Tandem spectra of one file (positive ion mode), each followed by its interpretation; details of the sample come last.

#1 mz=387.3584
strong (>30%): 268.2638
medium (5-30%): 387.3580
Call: [M]+ of C22H47N2O3; probably CCCCCCCCCCCCCC(=O)NCCC[N+](C)(C)CC(O)CO or a near isomer. Likely class: Fatty Acyls. RT = 533 s.
Possible structures for C22H47N2O3 [M]+ (probability): CCCCCCCCCCCCCC(=O)NCCC[N+](C)(C)CC(O)CO: 77%; other: 23%
Peak assignments: 268.2638 C17H34NO+; 387.3580 C22H47N2O3+ (precursor)

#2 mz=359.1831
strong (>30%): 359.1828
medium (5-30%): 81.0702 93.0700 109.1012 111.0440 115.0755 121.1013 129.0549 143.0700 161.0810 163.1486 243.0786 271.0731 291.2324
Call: Ion formula probably C19H28NaO5+. RT = 605 s.
Peak assignments: 81.0702 C6H9+; 93.0700 C7H9+; 109.1012 C8H13+; 111.0440 C6H7O2+; 115.0755 C6H11O2+; 121.1013 C9H13+; 129.0549 C6H9O3+; 143.0700 C7H11O3+; 161.0810 C7H13O4+; 163.1486 C12H19+; 359.1828 C19H28NaO5+ (precursor)

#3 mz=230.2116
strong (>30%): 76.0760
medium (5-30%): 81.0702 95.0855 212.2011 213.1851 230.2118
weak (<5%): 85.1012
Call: Tentatively N-(2-hydroxypropyl)decanamide, CCCCCCCCCC(=O)NCC(C)O (C13H27NO2, [M+H]+). Likely class: Fatty Acyls. RT = 525 s.
Possible structures for C13H27NO2 [M+H]+ (probability): N-(2-hydroxypropyl)decanamide, CCCCCCCCCC(=O)NCC(C)O: 52%; other: 48%
Peak assignments: 76.0760 C3H10NO+; 81.0702 C6H9+; 85.1012 C6H13+; 95.0855 C7H11+; 212.2011 C13H26NO+ (H2O lost); 213.1851 C13H25O2+ (NH3 lost); 230.2118 C13H28NO2+ (precursor)

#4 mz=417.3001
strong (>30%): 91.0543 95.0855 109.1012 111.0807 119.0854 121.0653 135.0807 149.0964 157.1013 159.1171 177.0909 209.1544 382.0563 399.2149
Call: Ion formula probably C26H41O4+. RT = 578 s.
Peak assignments: 91.0543 C7H7+; 95.0855 C7H11+; 109.1012 C8H13+; 111.0807 C7H11O+; 119.0854 C9H11+; 121.0653 C8H9O+; 135.0807 C9H11O+; 149.0964 C10H13O+; 157.1013 C12H13+; 159.1171 C12H15+; 177.0909 C11H13O2+; 209.1544 C13H21O2+

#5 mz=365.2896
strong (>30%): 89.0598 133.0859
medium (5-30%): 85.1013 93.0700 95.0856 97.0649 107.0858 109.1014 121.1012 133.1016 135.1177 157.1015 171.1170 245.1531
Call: C19H41O6+; most likely C19H40O6 as [M+H]+. No structure assigned. RT = 594 s.
Peak assignments: 85.1013 C6H13+; 89.0598 C4H9O2+; 93.0700 C7H9+; 95.0856 C7H11+; 97.0649 C6H9O+; 107.0858 C8H11+; 109.1014 C8H13+; 121.1012 C9H13+; 133.0859 C6H13O3+; 133.1016 C10H13+; 135.1177 C10H15+; 157.1015 C12H13+; 171.1170 C13H15+

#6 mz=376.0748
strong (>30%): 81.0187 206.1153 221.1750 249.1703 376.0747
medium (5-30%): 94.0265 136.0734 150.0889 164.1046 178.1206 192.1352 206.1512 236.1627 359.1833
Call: Unknown. RT = 571 s

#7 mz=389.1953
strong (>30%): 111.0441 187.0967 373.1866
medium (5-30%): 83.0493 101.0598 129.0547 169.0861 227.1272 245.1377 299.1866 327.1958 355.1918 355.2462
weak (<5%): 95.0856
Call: Fragments with one fitting formula: 129.0547 C6H9O3+, 111.0441 C6H7O2+, 101.0598 C5H9O2+, 83.0493 C5H7O+. RT = 541 s

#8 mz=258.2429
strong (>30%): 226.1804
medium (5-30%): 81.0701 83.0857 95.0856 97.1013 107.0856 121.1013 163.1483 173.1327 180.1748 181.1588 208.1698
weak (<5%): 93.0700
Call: Composition C15H32NO2+; not identified further. Some main peaks are unassigned, so the spectrum may be mixed. RT = 534 s

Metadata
Source given for the study: Ocean Environmental Samples
MS platform: Q Exactive
Method: Q Exactive LC-MS
Dataset: 220420 PlumesBlooms EnvMetabOrbi
